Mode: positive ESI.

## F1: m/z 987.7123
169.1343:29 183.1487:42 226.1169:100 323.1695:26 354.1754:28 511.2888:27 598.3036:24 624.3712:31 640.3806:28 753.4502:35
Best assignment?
Low-mass fragments fit 169.1343 C9H17N2O+. Eluted at 5.4 min.

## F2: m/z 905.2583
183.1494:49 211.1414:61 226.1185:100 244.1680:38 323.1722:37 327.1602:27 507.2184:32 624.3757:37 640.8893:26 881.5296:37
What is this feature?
Unassigned. Eluted at 5.0 min.

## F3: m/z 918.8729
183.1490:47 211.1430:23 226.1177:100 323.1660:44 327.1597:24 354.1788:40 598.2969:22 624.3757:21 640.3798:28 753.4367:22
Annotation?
No confident match or formula. Eluted at 5.4 min.

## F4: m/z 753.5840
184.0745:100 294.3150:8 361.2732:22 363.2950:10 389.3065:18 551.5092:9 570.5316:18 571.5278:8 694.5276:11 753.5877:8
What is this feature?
Ion formula probably C41H83N2NaO6P+. This ion alone may not settle the call. Eluted at 9.2 min.
Assigned peaks: 753.5877 C41H83N2NaO6P+ (precursor) | 294.3150 C20H40N+

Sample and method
Sample origin: Homo sapiens
Instrument: maXis
Material: breast milk
Extract: methanol-water (4:1)
Clinical group: healthy
Method: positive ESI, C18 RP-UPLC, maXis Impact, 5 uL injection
